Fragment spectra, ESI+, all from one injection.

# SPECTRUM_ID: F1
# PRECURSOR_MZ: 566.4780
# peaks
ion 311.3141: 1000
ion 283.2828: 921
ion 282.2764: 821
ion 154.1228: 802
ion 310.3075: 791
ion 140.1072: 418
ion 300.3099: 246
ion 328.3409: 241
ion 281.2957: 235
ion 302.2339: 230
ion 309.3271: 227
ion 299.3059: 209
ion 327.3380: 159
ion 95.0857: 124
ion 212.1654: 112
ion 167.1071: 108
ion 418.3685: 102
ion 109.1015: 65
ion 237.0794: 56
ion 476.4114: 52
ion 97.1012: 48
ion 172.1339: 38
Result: Tentative composition C34H64NO5+. tR 12.6 min.

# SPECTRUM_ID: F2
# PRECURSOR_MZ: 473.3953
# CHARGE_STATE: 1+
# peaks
ion 229.1802: 1000 (C13H25O3+)
ion 201.1487: 237 (C11H21O3+)
ion 428.3394: 60
ion 85.1015: 59 (C6H13+)
ion 95.0856: 41 (C7H11+)
ion 81.0701: 38
ion 163.0750: 37
ion 196.1701: 33
ion 97.0647: 32
Result: Tentative composition C26H53N2O5+. This ion alone may not settle the call. tR 10.8 min.

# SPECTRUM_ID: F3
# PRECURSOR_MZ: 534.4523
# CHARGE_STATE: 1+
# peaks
ion 270.2066: 1000 (C15H28NO3+)
ion 112.0758: 369 (C6H10NO+)
ion 253.1411: 180
ion 172.1696: 123 (C10H22NO+)
ion 182.1539: 114 (C11H20NO+)
ion 252.1960: 102 (C15H26NO2+)
ion 95.0857: 80 (C7H11+)
ion 81.0701: 69 (C6H9+)
ion 154.1594: 39
ion 453.3570: 31
Result: Tentative composition C33H60NO4+. tR 12.2 min.

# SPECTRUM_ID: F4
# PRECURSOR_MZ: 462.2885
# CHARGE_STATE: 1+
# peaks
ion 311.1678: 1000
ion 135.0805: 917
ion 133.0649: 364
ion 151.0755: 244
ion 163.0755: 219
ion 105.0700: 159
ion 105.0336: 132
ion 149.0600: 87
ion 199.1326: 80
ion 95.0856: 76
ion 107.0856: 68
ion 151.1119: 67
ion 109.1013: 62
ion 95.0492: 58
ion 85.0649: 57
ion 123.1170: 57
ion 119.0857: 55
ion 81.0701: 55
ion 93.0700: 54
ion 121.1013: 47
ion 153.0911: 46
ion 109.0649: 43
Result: Small ions: 151.1119 C10H15O+, 151.0755 C9H11O2+, 135.0805 C9H11O+, 123.1170 C9H15+, 119.0857 C9H11+, 109.1013 C8H13+, 107.0856 C8H11+, 105.0700 C8H9+, 95.0856 C7H11+, 95.0492 C6H7O+, 93.0700 C7H9+, 85.0649 C5H9O+, 81.0701 C6H9+. Tentative formulas, best first: C23H44NO6S+ 0.33. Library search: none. tR 10.3 min.

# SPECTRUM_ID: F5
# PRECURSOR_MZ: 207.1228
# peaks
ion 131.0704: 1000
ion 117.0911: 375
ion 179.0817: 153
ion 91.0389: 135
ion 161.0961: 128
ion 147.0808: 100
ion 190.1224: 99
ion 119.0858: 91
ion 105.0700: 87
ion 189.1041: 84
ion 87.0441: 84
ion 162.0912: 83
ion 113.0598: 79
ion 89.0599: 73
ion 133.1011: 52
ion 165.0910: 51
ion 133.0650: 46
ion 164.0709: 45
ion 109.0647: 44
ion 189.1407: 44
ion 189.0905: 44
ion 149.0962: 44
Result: Small ions: 131.0704 C6H11O3+, 117.0911 C6H13O2+, 91.0389 C3H7O3+, 89.0599 C4H9O2+, 87.0441 C4H7O2+. Tentative formulas, best first: C9H19O5+ 0.41. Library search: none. tR 3.3 min.

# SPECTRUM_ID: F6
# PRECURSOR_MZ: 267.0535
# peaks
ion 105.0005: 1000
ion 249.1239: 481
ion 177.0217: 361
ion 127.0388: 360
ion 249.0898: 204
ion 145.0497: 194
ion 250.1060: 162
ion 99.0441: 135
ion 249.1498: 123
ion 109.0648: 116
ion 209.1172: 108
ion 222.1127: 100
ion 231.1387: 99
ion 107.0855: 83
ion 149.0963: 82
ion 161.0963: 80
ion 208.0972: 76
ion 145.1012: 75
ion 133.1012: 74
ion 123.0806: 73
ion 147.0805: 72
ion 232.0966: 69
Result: Mass differences fit C6H10O5 to 105.0005. Small ions: 145.0497 C6H9O4+, 127.0388 C6H7O3+, 123.0806 C8H11O+, 109.0648 C7H9O+, 107.0855 C8H11+, 99.0441 C5H7O2+. Formula: undetermined. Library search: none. tR 1.8 min.

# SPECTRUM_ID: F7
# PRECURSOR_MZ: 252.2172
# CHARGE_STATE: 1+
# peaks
ion 101.0598: 1000 (C5H9O2+)
ion 107.0856: 315 (C8H11+)
ion 229.0927: 287
ion 207.1593: 228 (C10H23O4+ (loss of C2H7N))
ion 89.0599: 189 (C4H9O2+)
ion 234.1121: 177
ion 79.0545: 154 (C6H7+)
ion 247.1035: 151
ion 93.0701: 125 (C7H9+)
ion 234.1528: 114
ion 151.0967: 111 (C6H15O4+)
ion 235.0156: 104
ion 192.1006: 99
ion 135.0808: 89
ion 217.0867: 88
ion 211.0813: 74
ion 81.0700: 73 (C6H9+)
ion 133.0862: 72 (C6H13O3+)
ion 109.0648: 68 (C7H9O+)
ion 235.0971: 68
ion 121.0651: 67
ion 217.1238: 62
Result: Tentative composition C12H30NO4+. tR 5.4 min.

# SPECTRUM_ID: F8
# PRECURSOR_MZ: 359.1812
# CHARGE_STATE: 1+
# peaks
ion 359.1823: 1000 (C16H27N2O7+ (precursor))
ion 227.1390: 158 (C11H19N2O3+)
ion 271.1291: 144 (C12H19N2O5+ (loss of C4H8O2))
ion 300.1684: 96 (C14H24N2O5+•)
ion 344.1578: 56 (C15H24N2O7+•)
ion 186.0997: 46
ion 342.1220: 45
ion 324.1117: 27
ion 278.1055: 22
ion 200.1155: 22
ion 306.1025: 19
ion 296.1147: 18
ion 245.1139: 16 (C10H17N2O5+)
ion 342.0815: 13
ion 324.0747: 11
ion 296.0795: 10
ion 199.1087: 9 (C9H15N2O3+)
ion 341.1394: 9
ion 249.1258: 9
ion 295.0833: 9
ion 185.0944: 9
ion 86.0967: 8 (C5H12N+)
Result: Tentative composition C16H27N2O7+. This scan alone may not settle the call. tR 2.1 min.

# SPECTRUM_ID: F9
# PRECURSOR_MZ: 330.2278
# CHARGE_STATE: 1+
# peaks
ion 151.0755: 1000 (C9H11O2+)
ion 133.0649: 259 (C9H9O+)
ion 277.1801: 125 (C17H25O3+ (loss of 2 H2O + NH3))
ion 259.1695: 113 (C17H23O2+ (loss of H9NO3))
ion 105.0700: 87 (C8H9+)
ion 163.1330: 73 (C8H19O3+)
ion 295.1915: 53 (C17H27O4+ (loss of H2O + NH3))
ion 133.1012: 50 (C10H13+)
ion 161.0962: 42 (C11H13O+)
ion 107.0856: 37
ion 135.0804: 35
ion 249.1855: 34
ion 121.1013: 33
ion 95.0857: 32
ion 235.1694: 32
ion 241.1588: 32
ion 179.1069: 31
ion 81.0701: 31
Result: Ion C17H32NO5+, likely [M+NH4]+ of C17H28O5; structure open. tR 8.5 min.

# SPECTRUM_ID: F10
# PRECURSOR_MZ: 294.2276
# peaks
ion 115.0755: 1000 (C6H11O2+)
ion 88.0758: 248 (C4H10NO+)
ion 231.1593: 222 (C12H23O4+ (loss of C2H9NO))
ion 97.0649: 189 (C6H9O+)
ion 276.1245: 184
ion 117.0911: 169 (C6H13O2+)
ion 125.0598: 131 (C7H9O2+)
ion 249.1704: 107 (C12H25O5+ (loss of C2H7N))
ion 276.1612: 104
ion 248.1273: 94
ion 258.1120: 89
ion 99.0439: 89 (C5H7O2+)
ion 259.0726: 86
ion 234.1141: 67
ion 83.0494: 66 (C5H7O+)
ion 143.0704: 65 (C7H11O3+)
ion 173.1175: 62
ion 135.1016: 58 (C6H15O3+)
ion 169.0861: 58
ion 234.0315: 58
ion 87.0442: 53 (C4H7O2+)
ion 124.0759: 50 (C7H10NO+)
Result: Tentative composition C14H32NO5+. tR 4.6 min.

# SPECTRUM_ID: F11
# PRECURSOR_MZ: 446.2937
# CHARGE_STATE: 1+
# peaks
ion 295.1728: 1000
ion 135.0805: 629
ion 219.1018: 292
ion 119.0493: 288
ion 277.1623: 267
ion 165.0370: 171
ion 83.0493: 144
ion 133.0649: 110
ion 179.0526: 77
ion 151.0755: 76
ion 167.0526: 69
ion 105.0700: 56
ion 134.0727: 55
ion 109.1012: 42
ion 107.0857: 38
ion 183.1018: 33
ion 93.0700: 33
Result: Small ions: 151.0755 C9H11O2+, 135.0805 C9H11O+, 105.0700 C8H9+, 83.0493 C5H7O+. Tentative formulas, best first: C23H44NO5S+ 0.20. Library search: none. tR 10.4 min.

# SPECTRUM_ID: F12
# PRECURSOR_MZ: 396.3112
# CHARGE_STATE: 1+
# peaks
ion 364.2849: 1000 (C22H38NO3+ (loss of CH4O))
ion 89.0598: 773
ion 346.2744: 712 (C22H36NO2+ (loss of CH6O2))
ion 186.1490: 596 (C10H20NO2+)
ion 168.1384: 593 (C10H18NO+)
ion 133.0862: 534
ion 233.0794: 509
ion 123.1169: 452 (C9H15+)
ion 107.0856: 449 (C8H11+)
ion 95.0857: 403 (C7H11+)
ion 379.3058: 345
ion 81.0701: 340 (C6H9+)
ion 85.1014: 304 (C6H13+)
ion 396.3170: 296
ion 109.1013: 290 (C8H13+)
ion 239.1491: 279
ion 105.0700: 276 (C8H9+)
ion 329.2477: 246 (C22H33O2+ (loss of CH9NO2))
ion 133.0649: 242 (C9H9O+)
ion 328.2639: 239 (C22H34NO+ (loss of CH8O3))
ion 228.1959: 234 (C13H26NO2+)
ion 232.0759: 233
Result: Tentative composition C23H42NO4+. tR 10.2 min.

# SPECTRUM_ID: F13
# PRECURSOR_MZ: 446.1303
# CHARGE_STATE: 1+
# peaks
ion 411.0854: 1000
ion 393.1198: 910
ion 365.0865: 858 (C17H17O9+ (loss of CH7NO3))
ion 347.1136: 767
ion 393.0804: 757
ion 347.0758: 629 (C17H15O8+ (loss of CH9NO4))
ion 375.1099: 542
ion 411.1428: 489
ion 365.1247: 443
ion 383.0938: 426
ion 319.0817: 425 (C16H15O7+)
ion 301.1076: 424 (C17H17O5+)
ion 329.1028: 310
ion 301.0715: 307 (C16H13O6+)
ion 337.0925: 297 (C16H17O8+)
ion 375.0663: 294
ion 273.0766: 274 (C15H13O5+)
ion 429.0945: 270
ion 229.0871: 266 (C14H13O3+)
ion 303.0875: 262 (C16H15O6+)
ion 287.0925: 245 (C16H15O5+)
ion 329.0656: 241 (C17H13O7+)
Result: Tentative composition C18H24NO12+. tR 0.7 min.

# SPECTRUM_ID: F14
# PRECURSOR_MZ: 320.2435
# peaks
ion 213.1487: 1000
ion 227.1644: 783 (C13H23O3+ (loss of C3H11NO2))
ion 109.1013: 331 (C8H13+)
ion 131.1068: 170 (C7H15O2+)
ion 173.1176: 125 (C9H17O3+)
ion 95.0856: 119 (C7H11+)
ion 81.0701: 111 (C6H9+)
ion 113.0598: 94 (C6H9O2+)
ion 155.1068: 79 (C9H15O2+)
ion 185.1174: 76
ion 85.0650: 68 (C5H9O+)
ion 115.0754: 63 (C6H11O2+)
ion 230.1469: 57
ion 169.1225: 55 (C10H17O2+)
ion 303.1989: 48
ion 123.1169: 42 (C9H15+)
ion 119.0856: 40 (C9H11+)
ion 127.0754: 39
ion 239.1638: 38
ion 103.0754: 37
ion 83.0857: 30
ion 91.0544: 30
Result: Tentative composition C16H34NO5+. This ion alone may not settle the call. tR 9.6 min.

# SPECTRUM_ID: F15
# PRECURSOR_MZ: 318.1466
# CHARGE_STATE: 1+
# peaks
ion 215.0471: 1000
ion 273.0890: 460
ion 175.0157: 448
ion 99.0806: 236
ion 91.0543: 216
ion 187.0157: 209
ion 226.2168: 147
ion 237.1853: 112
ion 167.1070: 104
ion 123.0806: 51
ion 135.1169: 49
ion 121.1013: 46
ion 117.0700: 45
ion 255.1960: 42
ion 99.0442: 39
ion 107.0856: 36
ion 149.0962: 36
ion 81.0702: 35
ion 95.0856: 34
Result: Mass differences fit C2H7N to 273.0890. Small ions: 167.1070 C10H15O2+, 123.0806 C8H11O+, 99.0806 C6H11O+, 91.0543 C7H7+. Possible markers: 91.0543 (benzyl or tropylium). Tentative formulas, best first: C14H25NO5P+ 0.42. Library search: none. tR 7.7 min.

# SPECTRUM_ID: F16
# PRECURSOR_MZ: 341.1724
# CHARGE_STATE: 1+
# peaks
ion 89.0598: 1000 (C4H9O2+)
ion 145.1225: 448 (C8H17O2+)
ion 139.0156: 244 (C3H8O4P+)
ion 243.0995: 175 (C8H20O6P+ (loss of C6H10O))
ion 341.1727: 110 (C14H30O7P+ (precursor))
ion 98.9843: 103 (H4O4P+)
ion 197.0578: 87 (C6H14O5P+)
ion 101.0962: 64 (C6H13O+)
ion 187.0371: 46 (C4H12O6P+)
ion 99.0806: 46 (C6H11O+)
ion 111.0807: 39
ion 153.0912: 38
ion 107.0854: 36
ion 93.0701: 35
ion 123.0807: 35
ion 95.0494: 34
Result: Tentative composition C14H30O7P+. tR 7.5 min.

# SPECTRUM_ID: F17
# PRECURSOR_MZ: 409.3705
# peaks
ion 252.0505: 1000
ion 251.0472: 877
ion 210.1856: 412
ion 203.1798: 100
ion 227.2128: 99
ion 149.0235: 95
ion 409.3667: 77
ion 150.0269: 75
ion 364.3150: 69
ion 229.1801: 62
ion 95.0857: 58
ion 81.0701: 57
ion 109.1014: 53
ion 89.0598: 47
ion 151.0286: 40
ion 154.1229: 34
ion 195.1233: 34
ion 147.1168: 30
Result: Small ions: 109.1014 C8H13+, 95.0857 C7H11+, 81.0701 C6H9+. Formula: undetermined. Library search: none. tR 11.0 min.

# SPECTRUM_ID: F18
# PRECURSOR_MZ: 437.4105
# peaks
ion 154.1228: 1000 (C9H16NO+)
ion 171.1493: 439 (C9H19N2O+)
ion 172.1332: 264 (C9H18NO2+)
ion 173.1369: 150
ion 155.1260: 136
ion 109.1009: 126 (C8H13+)
ion 95.0856: 93 (C7H11+)
ion 95.0491: 74 (C6H7O+)
ion 153.0915: 44 (C9H13O2+)
ion 81.0701: 43 (C6H9+)
ion 316.8832: 38
ion 111.1175: 37
ion 107.0859: 32
ion 316.9138: 30
Result: Tentative composition C27H53N2O2+. tR 11.8 min.

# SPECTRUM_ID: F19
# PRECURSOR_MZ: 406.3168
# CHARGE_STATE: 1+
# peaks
ion 182.1542: 1000 (C11H20NO+)
ion 149.0599: 812 (C9H9O2+)
ion 105.0336: 721 (C7H5O+)
ion 200.1645: 719 (C11H22NO2+)
ion 95.0856: 644 (C7H11+)
ion 163.0755: 635 (C10H11O2+)
ion 107.0856: 565 (C8H11+)
ion 81.0701: 524 (C6H9+)
ion 109.1012: 516 (C8H13+)
ion 133.1013: 495 (C10H13+)
ion 93.0699: 487 (C7H9+)
ion 371.2199: 385
ion 151.0755: 369 (C9H11O2+)
ion 105.0699: 365 (C8H9+)
ion 95.0492: 360 (C6H7O+)
ion 121.1013: 343 (C9H13+)
ion 153.0911: 339 (C9H13O2+)
ion 161.0965: 333 (C11H13O+)
ion 193.1227: 333 (C12H17O2+)
ion 135.0806: 326 (C9H11O+)
ion 389.2317: 305
ion 109.0650: 298 (C7H9O+)
Result: Tentative composition C21H44NO6+. This ion alone may not settle the call. tR 10.1 min.

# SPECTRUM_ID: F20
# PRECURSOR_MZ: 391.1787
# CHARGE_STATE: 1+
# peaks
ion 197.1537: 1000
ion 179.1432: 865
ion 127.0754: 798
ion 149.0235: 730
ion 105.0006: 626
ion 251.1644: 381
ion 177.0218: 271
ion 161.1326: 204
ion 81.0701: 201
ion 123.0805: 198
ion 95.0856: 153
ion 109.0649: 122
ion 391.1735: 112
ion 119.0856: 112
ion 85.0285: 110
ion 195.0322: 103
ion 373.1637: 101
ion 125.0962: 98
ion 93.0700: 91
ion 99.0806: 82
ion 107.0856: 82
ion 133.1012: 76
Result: Small ions: 161.1326 C12H17+, 133.1012 C10H13+, 127.0754 C7H11O2+, 125.0962 C8H13O+, 123.0805 C8H11O+, 119.0856 C9H11+, 109.0649 C7H9O+, 107.0856 C8H11+, 99.0806 C6H11O+, 95.0856 C7H11+, 93.0700 C7H9+, 85.0285 C4H5O2+, 81.0701 C6H9+. Tentative formulas, best first: C18H31O7S+ 0.33. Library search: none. tR 6.8 min.

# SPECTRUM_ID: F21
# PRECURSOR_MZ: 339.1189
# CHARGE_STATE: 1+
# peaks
ion 321.1090: 1000 (C15H17N2O6+ (loss of H2O))
ion 339.1185: 973 (C15H19N2O7+ (precursor))
ion 321.1454: 749
ion 322.1348: 449
ion 303.0970: 383 (C15H15N2O5+ (loss of 2 H2O))
ion 293.1139: 349 (C14H17N2O5+ (loss of CH2O2))
ion 275.1020: 308 (C14H15N2O4+ (loss of CH2O2 + H2O))
ion 303.1331: 288
ion 279.0984: 173 (C13H15N2O5+ (loss of C2H4O2))
ion 232.0980: 167
ion 322.0952: 166
ion 293.1499: 153
ion 276.0886: 153
ion 276.1245: 146
ion 260.0923: 142 (C14H14NO4+ (loss of CH5NO3))
ion 294.0989: 141
ion 258.1140: 140
ion 294.1397: 137
ion 304.1212: 134
ion 124.0762: 133 (C7H10NO+)
ion 250.1083: 123 (C13H16NO4+ (loss of C2H3NO3))
ion 159.0811: 123 (C11H11O+)
Result: Ion C15H19N2O7+, likely [M+H]+ of C15H18N2O7; structure open. tR 2.3 min.

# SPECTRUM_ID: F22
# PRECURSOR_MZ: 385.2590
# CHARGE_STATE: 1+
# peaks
ion 99.0442: 1000 (C5H7O2+)
ion 117.0911: 187 (C6H13O2+)
ion 172.1334: 145
ion 191.1432: 110 (C13H19O+)
ion 251.1644: 97 (C15H23O3+)
ion 233.1539: 94
ion 133.1013: 87 (C10H13+)
ion 107.0856: 87 (C8H11+)
ion 135.1169: 82 (C10H15+)
ion 151.1120: 79 (C10H15O+)
ion 169.1224: 56 (C10H17O2+)
ion 168.1386: 55
ion 109.1013: 54 (C8H13+)
ion 173.1332: 52 (C13H17+)
ion 173.1172: 47 (C9H17O3+)
ion 169.1417: 44
ion 89.0599: 43
ion 155.1069: 41 (C9H15O2+)
ion 131.0857: 36
ion 215.1436: 35
ion 135.1017: 34
ion 95.0855: 33
Result: Tentative composition C21H37O6+. This ion alone may not settle the call. tR 9.0 min.

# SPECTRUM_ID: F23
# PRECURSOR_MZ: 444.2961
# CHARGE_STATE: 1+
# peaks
ion 117.0911: 1000 (C6H13O2+)
ion 121.0649: 250 (C8H9O+)
ion 199.1329: 156 (C11H19O3+)
ion 89.0598: 94 (C4H9O2+)
ion 245.1750: 73 (C13H25O4+)
ion 109.1013: 68 (C8H13+)
ion 93.0700: 63 (C7H9+)
ion 172.1333: 62 (C9H18NO2+)
ion 173.1176: 62 (C9H17O3+)
ion 191.1068: 47 (C12H15O2+)
ion 275.1646: 47
ion 139.1119: 43 (C9H15O+)
ion 155.1069: 41 (C9H15O2+)
ion 149.0599: 41 (C9H9O2+)
ion 257.1537: 32
Result: Tentative composition C23H42NO7+. This ion alone may not settle the call. tR 10.0 min.

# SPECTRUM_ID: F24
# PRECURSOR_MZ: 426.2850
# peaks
ion 199.1330: 1000 (C11H19O3+)
ion 109.1013: 132 (C8H13+)
ion 163.0755: 120 (C10H11O2+)
ion 135.0805: 108 (C9H11O+)
ion 81.0701: 105 (C6H9+)
ion 95.0856: 96 (C7H11+)
ion 213.1483: 95 (C12H21O3+)
ion 111.0806: 78 (C7H11O+)
ion 107.0857: 72 (C8H11+)
ion 185.1175: 72 (C10H17O3+)
ion 93.0700: 62 (C7H9+)
ion 121.1012: 55 (C9H13+)
ion 149.0598: 53 (C9H9O2+)
ion 105.0336: 51 (C7H5O+)
ion 103.0755: 50 (C5H11O2+)
ion 119.0855: 48 (C9H11+)
ion 105.0701: 47 (C8H9+)
ion 135.1167: 46 (C10H15+)
ion 133.1013: 46 (C10H13+)
ion 219.1746: 44 (C15H23O+)
ion 153.0912: 43 (C9H13O2+)
ion 154.1230: 42 (C9H16NO+)
Result: Ion C23H40NO6+, likely [M+NH4]+ of C23H36O6; structure open. tR 10.6 min.

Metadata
Source given for the study: environmental samples
Instrument: Q Exactive
Study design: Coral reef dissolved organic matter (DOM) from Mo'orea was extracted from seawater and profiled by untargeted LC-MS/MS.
Method: Q Exactive LC-MS/MS, PPL extract
Setting: coral reef, Mo'orea
Material: seawater DOM (PPL extract)
Study: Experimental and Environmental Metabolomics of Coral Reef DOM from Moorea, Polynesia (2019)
